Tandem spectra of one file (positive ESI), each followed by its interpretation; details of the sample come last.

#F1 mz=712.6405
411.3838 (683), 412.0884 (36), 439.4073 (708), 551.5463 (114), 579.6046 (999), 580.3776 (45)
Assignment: Composition C43H86NO6+; not identified further. A better scan would help confirm this. Elutes at 3991 s.

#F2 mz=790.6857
184.0705 (67), 491.5120 (200), 492.5073 (278), 493.5132 (383), 494.5038 (497), 519.5108 (621, C35H67O2+), 520.5208 (999), 521.4573 (43), 522.5355 (33), 545.5400 (73), 546.5286 (129), 547.5858 (221), 548.5848 (433), 550.5553 (37), 573.6028 (277), 574.6049 (577), 576.6130 (42), 601.6277 (171, C42H81O+), 602.6101 (430), 756.7859 (118), 773.8809 (145), 774.7925 (964)
Assignment: Likely formula C49H88O6 ([M+NH4]+, ion C49H92NO6+). Class: Glycerolipids. A better scan would help confirm this. Elutes at 3993 s.

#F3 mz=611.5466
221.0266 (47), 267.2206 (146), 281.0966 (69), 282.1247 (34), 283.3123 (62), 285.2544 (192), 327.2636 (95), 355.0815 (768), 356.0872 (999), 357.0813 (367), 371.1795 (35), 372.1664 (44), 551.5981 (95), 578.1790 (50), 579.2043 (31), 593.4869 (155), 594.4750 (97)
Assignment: Reads as siloxane background ion. A better scan would help confirm this. Elutes at 3995 s.

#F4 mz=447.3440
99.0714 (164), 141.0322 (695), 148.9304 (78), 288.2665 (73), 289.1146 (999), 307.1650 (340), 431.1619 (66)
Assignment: Ion formula probably C28H47O4+. A better scan would help confirm this. Much of the strong signal is not assigned to this ion. Elutes at 4002 s.

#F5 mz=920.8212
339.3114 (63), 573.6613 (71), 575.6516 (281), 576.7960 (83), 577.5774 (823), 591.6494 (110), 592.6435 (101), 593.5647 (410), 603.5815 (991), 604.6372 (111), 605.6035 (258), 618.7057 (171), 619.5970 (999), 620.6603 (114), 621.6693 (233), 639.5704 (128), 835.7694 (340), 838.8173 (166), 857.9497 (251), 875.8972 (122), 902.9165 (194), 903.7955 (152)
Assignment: Ion formula probably C57H110NO7+. Elutes at 4008 s.

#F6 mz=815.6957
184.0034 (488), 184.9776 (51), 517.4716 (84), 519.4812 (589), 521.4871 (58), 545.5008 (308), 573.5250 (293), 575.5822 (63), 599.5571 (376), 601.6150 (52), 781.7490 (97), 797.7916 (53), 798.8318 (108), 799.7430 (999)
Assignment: Ion formula probably C47H96N2O6P+. Elutes at 4010 s.

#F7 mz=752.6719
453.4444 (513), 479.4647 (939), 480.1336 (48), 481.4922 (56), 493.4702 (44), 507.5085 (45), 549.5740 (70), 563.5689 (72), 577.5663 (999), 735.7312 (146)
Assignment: Composition C46H90NO6+; not identified further. A better scan would help confirm this. Elutes at 4021 s.

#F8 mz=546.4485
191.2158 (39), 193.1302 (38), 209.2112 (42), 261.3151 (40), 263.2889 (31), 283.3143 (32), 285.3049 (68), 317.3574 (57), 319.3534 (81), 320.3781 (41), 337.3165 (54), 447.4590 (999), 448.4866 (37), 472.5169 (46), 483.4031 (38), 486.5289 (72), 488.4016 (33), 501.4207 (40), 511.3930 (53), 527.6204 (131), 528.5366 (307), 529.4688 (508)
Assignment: Ion formula probably C34H60NO4+. A better scan would help confirm this. Elutes at 4026 s.

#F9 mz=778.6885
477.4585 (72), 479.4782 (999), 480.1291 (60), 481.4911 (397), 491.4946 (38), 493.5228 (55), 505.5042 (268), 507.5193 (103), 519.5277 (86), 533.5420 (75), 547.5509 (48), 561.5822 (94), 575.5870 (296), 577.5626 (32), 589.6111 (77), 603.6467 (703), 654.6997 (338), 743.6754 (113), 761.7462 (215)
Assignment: Ion formula probably C48H92NO6+. A better scan would help confirm this. Elutes at 4034 s.

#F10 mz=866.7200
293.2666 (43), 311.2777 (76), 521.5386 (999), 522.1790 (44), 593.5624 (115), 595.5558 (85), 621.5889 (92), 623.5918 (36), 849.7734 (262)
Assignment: Ion formula probably C55H96NO6+. A better scan would help confirm this. Elutes at 4037 s.

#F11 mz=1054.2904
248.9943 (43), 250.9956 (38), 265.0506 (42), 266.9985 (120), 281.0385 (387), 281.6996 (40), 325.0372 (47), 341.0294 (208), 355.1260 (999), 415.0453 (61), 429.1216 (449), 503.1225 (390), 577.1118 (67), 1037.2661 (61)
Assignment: Reads as siloxane background ion. A better scan would help confirm this. Elutes at 4040 s.

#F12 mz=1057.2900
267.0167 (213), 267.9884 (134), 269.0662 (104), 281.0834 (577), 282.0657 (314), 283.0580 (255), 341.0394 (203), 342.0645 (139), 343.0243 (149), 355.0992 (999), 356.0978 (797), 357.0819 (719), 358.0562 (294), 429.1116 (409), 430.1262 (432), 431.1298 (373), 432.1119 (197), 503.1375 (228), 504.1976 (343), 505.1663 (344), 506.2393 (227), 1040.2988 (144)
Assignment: Reads as siloxane background ion. A better scan would help confirm this. Elutes at 4041 s.

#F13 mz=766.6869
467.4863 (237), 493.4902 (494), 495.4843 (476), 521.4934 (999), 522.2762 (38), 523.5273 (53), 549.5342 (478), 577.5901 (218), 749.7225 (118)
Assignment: Ion formula probably C47H92NO6+. Elutes at 4052 s.

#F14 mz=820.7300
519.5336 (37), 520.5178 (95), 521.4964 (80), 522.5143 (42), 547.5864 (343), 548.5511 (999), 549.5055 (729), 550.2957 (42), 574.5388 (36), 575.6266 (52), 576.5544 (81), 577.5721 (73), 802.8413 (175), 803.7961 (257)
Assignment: Ion formula probably C51H98NO6+. A better scan would help confirm this. Elutes at 4062 s.

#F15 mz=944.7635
311.2344 (35), 337.3167 (37), 597.6026 (35), 599.5823 (999), 600.2974 (37), 601.5628 (51), 623.5779 (71), 647.5840 (263, C41H77NO4+•), 909.8524 (41), 927.8357 (512)
Assignment: Ion formula probably C61H102NO6+. A better scan would help confirm this. Elutes at 4063 s.

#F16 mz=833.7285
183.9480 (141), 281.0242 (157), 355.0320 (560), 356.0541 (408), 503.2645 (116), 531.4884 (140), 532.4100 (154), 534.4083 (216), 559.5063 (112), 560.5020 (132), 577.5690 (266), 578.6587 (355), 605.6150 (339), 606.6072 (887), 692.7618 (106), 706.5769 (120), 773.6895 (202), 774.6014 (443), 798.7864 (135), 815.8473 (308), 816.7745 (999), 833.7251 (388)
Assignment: Ion formula probably C51H97N2O6+. Another ion of the same compound would help confirm this. Elutes at 4066 s.

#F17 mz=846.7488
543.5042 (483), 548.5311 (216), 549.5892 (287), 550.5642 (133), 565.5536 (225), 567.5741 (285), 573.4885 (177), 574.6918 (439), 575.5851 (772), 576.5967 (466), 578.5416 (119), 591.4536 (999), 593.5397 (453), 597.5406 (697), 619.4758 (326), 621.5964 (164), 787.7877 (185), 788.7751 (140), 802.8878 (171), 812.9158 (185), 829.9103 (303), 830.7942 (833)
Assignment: Ion formula probably C53H100NO6+. Elutes at 4068 s.

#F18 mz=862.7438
95.0853 (122, C7H11+), 99.9684 (45), 109.1009 (61, C8H13+), 184.0725 (135, C9H12O4+•), 185.1945 (41), 207.9980 (80), 217.7454 (42), 219.8642 (40), 233.1880 (49, C16H25O+), 239.2374 (51), 246.9171 (42), 263.2324 (41), 265.2505 (83, C18H33O+), 313.2715 (201, C19H37O3+), 339.2870 (122, C21H39O3+), 357.3710 (40), 575.5211 (49, C34H71O6+), 577.5161 (999, C37H69O4+), 593.9753 (42), 603.5251 (78), 688.4390 (40), 689.1948 (45)
Assignment: Ion formula probably C53H100NO7+. Elutes at 4070 s.

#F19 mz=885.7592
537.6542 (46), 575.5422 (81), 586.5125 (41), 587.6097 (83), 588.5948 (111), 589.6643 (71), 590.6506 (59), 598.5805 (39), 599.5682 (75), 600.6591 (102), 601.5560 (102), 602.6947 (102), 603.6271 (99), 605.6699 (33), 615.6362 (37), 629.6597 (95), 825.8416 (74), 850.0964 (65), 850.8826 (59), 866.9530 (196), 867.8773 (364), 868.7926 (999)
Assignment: Ion formula probably C55H101N2O6+. Another ion of the same compound would help confirm this. Much of the strong signal is not assigned to this ion. Elutes at 4077 s.

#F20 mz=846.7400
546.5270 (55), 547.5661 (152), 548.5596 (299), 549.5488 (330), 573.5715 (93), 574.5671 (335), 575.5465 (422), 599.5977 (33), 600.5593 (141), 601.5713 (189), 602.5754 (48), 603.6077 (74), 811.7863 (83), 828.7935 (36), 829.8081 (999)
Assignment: Ion formula probably C53H98NO6+. The selected precursor is its M+2 isotope peak. Elutes at 4082 s.

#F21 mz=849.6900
547.5872 (99), 567.5364 (102), 569.5616 (999), 570.5184 (40), 571.5501 (35), 573.5869 (56), 593.5824 (38), 595.5985 (656, C39H79O3+), 599.5741 (56), 621.5840 (602), 623.6090 (95), 832.8464 (35)
Assignment: Ion formula probably C53H94NaO6+. Elutes at 4085 s.

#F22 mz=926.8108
596.5891 (40), 599.6635 (35), 600.5836 (61), 620.6455 (44), 621.5746 (304), 622.5549 (702, C42H72NO2+), 623.5859 (42), 624.6034 (109, C43H78NO+), 642.7032 (56), 643.6444 (67), 644.6498 (80), 645.5670 (457, C41H75NO4+•), 646.5535 (999, C41H74O5+•), 647.7079 (57), 648.5831 (66), 670.6732 (61), 671.6115 (60), 672.6348 (83), 698.7628 (41), 866.8574 (46), 909.0046 (103), 909.9015 (51)
Assignment: Ion formula probably C59H108NO6+. Elutes at 4086 s.

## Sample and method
Source: Mus musculus
Mass spectrometer: LTQ Orbitrap Velos
Preparation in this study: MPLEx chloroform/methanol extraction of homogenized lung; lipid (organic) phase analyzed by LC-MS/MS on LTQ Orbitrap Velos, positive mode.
Material: lung
Method: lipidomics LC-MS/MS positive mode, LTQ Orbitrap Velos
Time: 1 days
Dataset: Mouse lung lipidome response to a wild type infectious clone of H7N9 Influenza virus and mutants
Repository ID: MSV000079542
